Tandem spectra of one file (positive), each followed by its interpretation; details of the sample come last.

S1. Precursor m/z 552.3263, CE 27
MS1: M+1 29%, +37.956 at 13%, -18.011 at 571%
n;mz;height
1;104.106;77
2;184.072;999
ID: A weak lead: PC 18:1;O, C26H50NO9P, [M+H]+. tR 61 s.
Fragment ions: 184.072: C5H15NO4P+; 104.106: C5H14NO+

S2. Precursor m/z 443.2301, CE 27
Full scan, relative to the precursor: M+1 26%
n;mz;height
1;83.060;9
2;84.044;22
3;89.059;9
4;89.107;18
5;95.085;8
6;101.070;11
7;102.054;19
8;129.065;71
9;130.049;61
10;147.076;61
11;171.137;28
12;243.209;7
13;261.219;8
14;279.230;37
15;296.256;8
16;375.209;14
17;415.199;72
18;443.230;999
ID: Neutral losses: C2H4 to 415.199. Small ions: 130.049 C5H8NO3+, 102.054 C4H8NO2+, 101.070 C4H9N2O+, 89.107 C4H13N2+, 89.059 C4H9O2+, 84.044 C4H6NO+. Commonly read as 84.044 (glutamate or glutamine fragment), though other structures fit. Candidate ion formulas, none certain: C23H31N4O5+, score 0.08. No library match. tR 63 s.

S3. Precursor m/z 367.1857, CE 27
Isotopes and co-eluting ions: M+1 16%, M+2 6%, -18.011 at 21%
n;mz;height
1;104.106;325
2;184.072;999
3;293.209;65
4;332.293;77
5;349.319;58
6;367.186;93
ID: Small ions: 104.106 C5H14NO+. Commonly read as 104.106 (choline), though other structures fit. Candidate ion formulas, none certain: C18H27N2O6+, score 0.29. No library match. tR 59 s.

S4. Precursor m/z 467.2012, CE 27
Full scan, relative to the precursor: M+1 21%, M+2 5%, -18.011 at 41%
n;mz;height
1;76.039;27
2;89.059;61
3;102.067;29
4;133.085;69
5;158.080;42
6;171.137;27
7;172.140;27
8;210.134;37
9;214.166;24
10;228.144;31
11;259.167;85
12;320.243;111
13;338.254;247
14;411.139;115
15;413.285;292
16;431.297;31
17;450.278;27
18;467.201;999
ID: Neutral losses: C4H8 to 411.139. Small ions: 89.059 C4H9O2+, 76.039 C2H6NO2+. Commonly read as 89.059 (polyethylene glycol unit), though other structures fit. No confident formula. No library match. tR 61 s.

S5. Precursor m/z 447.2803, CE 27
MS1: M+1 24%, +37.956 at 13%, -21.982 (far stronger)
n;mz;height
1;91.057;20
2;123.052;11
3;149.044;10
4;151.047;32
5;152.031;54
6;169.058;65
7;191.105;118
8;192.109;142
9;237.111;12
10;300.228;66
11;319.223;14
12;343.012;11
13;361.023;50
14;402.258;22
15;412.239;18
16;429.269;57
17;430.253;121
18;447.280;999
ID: Likely formula C23H40N2O5 ([M+Na]+, ion C23H40N2NaO5+). Likely class: Carboxylic acids and derivatives. Another ion of the same compound would help confirm this. tR 60 s.
Fragment ions: 447.280: C23H40N2NaO5+ precursor; 430.253: C23H37NNaO5+ loss of NH3; 429.269: C23H38N2NaO4+ loss of H2O; 402.258: C22H37NNaO4+ loss of CH3NO; 191.105: C12H15O2+; 169.058: C5H10N2NaO3+; 152.031: C5H7NNaO3+; 151.047: C5H8N2NaO2+; 149.044: C5H9O5+; 123.052: C4H8N2NaO+

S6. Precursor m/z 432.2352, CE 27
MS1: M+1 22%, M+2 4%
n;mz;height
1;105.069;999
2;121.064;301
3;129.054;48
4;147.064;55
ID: Likely formula C24H30O6 ([M+NH4]+, ion C24H34NO6+). This scan alone may not settle the call. tR 58 s.
Fragment ions: 147.064: C6H11O4+; 129.054: C6H9O3+; 121.064: C8H9O+; 105.069: C8H9+

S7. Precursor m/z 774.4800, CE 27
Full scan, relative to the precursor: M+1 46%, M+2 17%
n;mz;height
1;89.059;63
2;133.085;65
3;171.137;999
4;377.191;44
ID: Tentatively CCCCCCCC(=O)OCCOCCOCCOCCOCCOCCOCCOCCOCCOCCOCCOC(=O)CCCCC(=O)O (C36H68O16, [M+NH4]+). tR 64 s.
Fragment ions: 171.137: C10H19O2+; 133.085: C6H13O3+; 89.059: C4H9O2+
Structure candidates for C36H68O16 [M+NH4]+, most likely first: 0.67 CCCCCCCC(=O)OCCOCCOCCOCCOCCOCCOCCOCCOCCOCCOCCOC(=O)CCCCC(=O)O; 0.33 none of these

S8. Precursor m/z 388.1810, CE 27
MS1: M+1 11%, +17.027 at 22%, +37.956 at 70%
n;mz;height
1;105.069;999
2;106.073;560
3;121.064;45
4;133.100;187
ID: Tentatively Cc1ccc(C2OC3COC(c4ccc(C)cc4)OC3C(C(O)CO)O2)cc1 (C22H26O6, [M+H]+). The selected precursor is its M+1 isotope peak. tR 63 s.

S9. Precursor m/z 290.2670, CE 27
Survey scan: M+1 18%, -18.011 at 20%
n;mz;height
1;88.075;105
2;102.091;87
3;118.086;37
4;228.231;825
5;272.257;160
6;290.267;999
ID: Likely formula C16H35NO3 ([M+H]+, ion C16H36NO3+). tR 61 s.
Fragment ions: 290.267: C16H36NO3+ precursor; 272.257: C16H34NO2+ loss of H2O; 228.231: C14H30NO+ loss of C2H6O2; 118.086: C5H12NO2+; 102.091: C5H12NO+; 88.075: C4H10NO+
Structure candidates for C16H35NO3 [M+H]+, most likely first: 0.23 N,N-bis(2-hydroxyethyl)dodecan-1-amine oxide, CCCCCCCCCCCC[N+]([O-])(CCO)CCO; 0.21 2-[decyl-[2-(2-hydroxyethoxy)ethyl]amino]ethanol, CCCCCCCCCCN(CCO)CCOCCO; 0.05 1-[bis(2-hydroxyethyl)amino]dodecan-2-ol, CCCCCCCCCCC(O)CN(CCO)CCO; 0.51 none of these

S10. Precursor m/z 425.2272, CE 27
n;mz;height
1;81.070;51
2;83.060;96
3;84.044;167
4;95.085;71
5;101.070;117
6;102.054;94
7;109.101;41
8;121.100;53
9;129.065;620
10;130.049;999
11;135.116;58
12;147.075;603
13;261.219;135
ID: Small ions: 130.049 C5H8NO3+, 121.100 C9H13+, 102.054 C4H8NO2+, 101.070 C4H9N2O+, 95.085 C7H11+, 84.044 C4H6NO+, 83.060 C4H7N2+, 81.070 C6H9+. Commonly read as 84.044 (glutamate or glutamine fragment), though other structures fit. Candidate ion formulas, none certain: C21H33N2O7+, score 0.20. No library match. The spectrum may be mixed. tR 65 s.

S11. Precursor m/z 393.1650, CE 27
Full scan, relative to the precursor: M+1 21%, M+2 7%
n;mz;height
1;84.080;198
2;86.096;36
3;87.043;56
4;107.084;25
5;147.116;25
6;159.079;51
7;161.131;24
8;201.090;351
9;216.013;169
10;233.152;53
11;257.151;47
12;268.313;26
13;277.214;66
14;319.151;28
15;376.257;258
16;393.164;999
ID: Small ions: 147.116 C11H15+, 87.043 C4H7O2+, 86.096 C5H12N+, 84.080 C5H10N+. Commonly read as 84.080 (lysine or pipecolate immonium), though other structures fit. No confident formula. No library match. tR 53 s.

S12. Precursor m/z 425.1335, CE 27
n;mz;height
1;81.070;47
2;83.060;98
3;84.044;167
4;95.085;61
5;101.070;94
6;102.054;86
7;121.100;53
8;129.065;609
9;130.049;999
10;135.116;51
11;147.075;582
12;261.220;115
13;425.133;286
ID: Best ion formula, uncertain: C22H26KO6+. Another ion of the same compound would help confirm this. Some main peaks are unassigned, so the spectrum may be mixed. The spectrum may be mixed. tR 62 s.

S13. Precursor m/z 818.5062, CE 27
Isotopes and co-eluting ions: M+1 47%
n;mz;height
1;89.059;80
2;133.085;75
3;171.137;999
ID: Likely formula C38H72O17 ([M+NH4]+, ion C38H76NO17+). tR 65 s.
Fragment ions: 171.137: C10H19O2+; 133.085: C6H13O3+; 89.059: C4H9O2+
Structure candidates for C38H72O17 [M+NH4]+, most likely first: 0.50 CCCCCCCC(=O)OCCOCCOCCOCCOCCOCCOCCOCCOCCOCCOCCOCCOC(=O)CCCCC(=O)O; 0.04 CCCCC(CC)C(=O)OCCOCCOCCOCCOCCOCCOCCOCCOCCOCCOCCOCCOC(=O)CCCCC(=O)O; 0.46 none of these

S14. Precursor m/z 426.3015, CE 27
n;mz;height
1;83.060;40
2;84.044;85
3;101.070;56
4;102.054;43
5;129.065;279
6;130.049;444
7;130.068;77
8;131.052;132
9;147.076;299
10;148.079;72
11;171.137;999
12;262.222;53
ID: Likely formula C23H40N2O5 ([M+H]+, ion C23H41N2O5+). Likely class: Carboxylic acids and derivatives. The selected precursor is its M+1 isotope peak. The spectrum may be mixed. tR 63 s.

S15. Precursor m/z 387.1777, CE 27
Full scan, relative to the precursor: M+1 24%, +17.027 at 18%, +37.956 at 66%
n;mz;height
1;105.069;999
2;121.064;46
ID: Tentatively Cc1ccc(C2OC3COC(c4ccc(C)cc4)OC3C(C(O)CO)O2)cc1 (C22H26O6, [M+H]+). tR 62 s.
Fragment ions: 121.064: C8H9O+; 105.069: C8H9+
Structure candidates for C22H26O6 [M+H]+, most likely first: 0.66 Cc1ccc(C2OC3COC(c4ccc(C)cc4)OC3C(C(O)CO)O2)cc1; 0.03 Cc1ccccc1C1OC2COC(c3ccccc3C)OC2C(C(O)CO)O1; 0.31 none of these

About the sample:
Organism: Helicoverpa armigera
Instrument: Thermo Fusion Tribrid Orbitrap
Study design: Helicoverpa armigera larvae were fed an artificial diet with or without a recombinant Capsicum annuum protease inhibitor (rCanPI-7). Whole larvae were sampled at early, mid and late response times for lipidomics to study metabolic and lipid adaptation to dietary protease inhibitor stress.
Material: whole larvae
Time: mid response (12-24 h)
Method: positive mode
Treatment: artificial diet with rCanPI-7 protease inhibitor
Medium: artificial diet
Project: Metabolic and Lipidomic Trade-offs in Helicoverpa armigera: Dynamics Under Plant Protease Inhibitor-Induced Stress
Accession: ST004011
